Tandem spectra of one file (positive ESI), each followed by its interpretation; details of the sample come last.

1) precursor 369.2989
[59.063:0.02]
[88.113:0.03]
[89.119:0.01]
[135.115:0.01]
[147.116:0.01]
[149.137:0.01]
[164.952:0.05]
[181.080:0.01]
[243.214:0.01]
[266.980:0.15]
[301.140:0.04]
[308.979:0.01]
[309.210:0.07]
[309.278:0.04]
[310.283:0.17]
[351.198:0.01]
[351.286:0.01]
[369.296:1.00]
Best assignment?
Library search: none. No confident formula. Mass differences fit C2H4O2 to 309.278. By mass alone: 147.116 C11H15+, 88.113 C5H14N+. Retention 2.8 min.

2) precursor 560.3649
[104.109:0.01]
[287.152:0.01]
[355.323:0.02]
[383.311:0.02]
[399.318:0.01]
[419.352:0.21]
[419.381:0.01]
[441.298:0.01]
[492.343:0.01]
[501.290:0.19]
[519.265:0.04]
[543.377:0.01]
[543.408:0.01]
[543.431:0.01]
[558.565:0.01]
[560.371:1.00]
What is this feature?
Probably LPC 19:0, C27H56NO7P, as [M+Na]+. (p = 0.72). Retention 3.0 min.
Peak assignments: 560.371: C27H56NNaO7P+ (precursor); 501.290: C24H47NaO7P+ (C3H9N lost); 383.311: C21H44NaO4+ (C6H12NO3P lost); 355.323: C25H41N+•

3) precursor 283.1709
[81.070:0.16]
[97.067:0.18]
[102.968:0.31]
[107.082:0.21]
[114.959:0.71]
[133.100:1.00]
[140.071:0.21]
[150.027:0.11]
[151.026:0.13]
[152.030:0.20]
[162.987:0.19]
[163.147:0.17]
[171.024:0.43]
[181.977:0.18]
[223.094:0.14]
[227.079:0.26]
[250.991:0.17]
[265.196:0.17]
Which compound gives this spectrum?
Ion formula probably C19H23O2+. A better scan would help confirm this. Retention 2.0 min.

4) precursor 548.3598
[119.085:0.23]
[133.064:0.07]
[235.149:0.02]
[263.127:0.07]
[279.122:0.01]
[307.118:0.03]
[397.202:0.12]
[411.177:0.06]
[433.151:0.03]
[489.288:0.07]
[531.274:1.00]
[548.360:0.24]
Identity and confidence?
Ion formula probably C26H54NNaO7P+. What was isolated is the M+2 isotope of that ion. Retention 2.5 min.

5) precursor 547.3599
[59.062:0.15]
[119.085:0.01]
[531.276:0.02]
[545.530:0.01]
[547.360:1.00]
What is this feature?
Ion formula probably C27H56KO8+. Another ion of the same compound would help confirm this. Retention 2.0 min.

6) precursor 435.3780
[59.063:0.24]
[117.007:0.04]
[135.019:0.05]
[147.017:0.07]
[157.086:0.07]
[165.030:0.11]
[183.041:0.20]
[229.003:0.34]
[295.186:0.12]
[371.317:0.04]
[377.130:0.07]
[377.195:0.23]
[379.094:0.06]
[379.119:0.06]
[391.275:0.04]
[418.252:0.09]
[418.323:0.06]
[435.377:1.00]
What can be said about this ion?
Ion formula probably C23H51N2O5+. Another ion of the same compound would help confirm this. Retention 2.3 min.

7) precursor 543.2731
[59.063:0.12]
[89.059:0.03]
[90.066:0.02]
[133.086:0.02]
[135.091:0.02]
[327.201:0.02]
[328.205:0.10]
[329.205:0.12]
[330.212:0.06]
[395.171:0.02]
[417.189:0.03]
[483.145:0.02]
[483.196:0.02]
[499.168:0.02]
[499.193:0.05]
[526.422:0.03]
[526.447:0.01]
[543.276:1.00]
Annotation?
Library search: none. No confident formula. By mass alone: 135.091 C8H11N2+, 89.059 C4H9O2+. Retention 2.4 min.

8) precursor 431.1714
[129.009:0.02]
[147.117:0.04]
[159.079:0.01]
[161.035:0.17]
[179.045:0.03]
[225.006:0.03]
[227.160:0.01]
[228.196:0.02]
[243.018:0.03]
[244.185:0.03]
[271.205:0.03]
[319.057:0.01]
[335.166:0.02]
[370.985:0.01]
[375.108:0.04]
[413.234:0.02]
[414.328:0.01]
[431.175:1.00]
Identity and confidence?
Ion formula probably C20H33O6P2+. (p = 0.53). Retention 3.3 min.
Peak assignments: 431.175: C20H33O6P2+ (precursor); 375.108: C16H25O6P2+ (C4H8 lost); 271.205: C19H27O+ (CH6O5P2 lost); 243.018: C6H13O6P2+ (C14H20 lost); 225.006: C6H11O5P2+; 161.035: C6H10O3P+; 159.079: C11H11O+; 147.117: C11H15+
Ranked candidates for C20H32O6P2 [M+H]+: COP1OCC2(CO1)COP(Oc1ccc(C(C)(C)C)cc1C(C)(C)C)OC2 (in silico): 17%; not listed: 83%

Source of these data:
Organism or sample type: Mus musculus
Material: sciatic nerve
Strain: C57BL/6
Time: 24 weeks of age
Treatment: high-fat diet, diet reversed to control
Title: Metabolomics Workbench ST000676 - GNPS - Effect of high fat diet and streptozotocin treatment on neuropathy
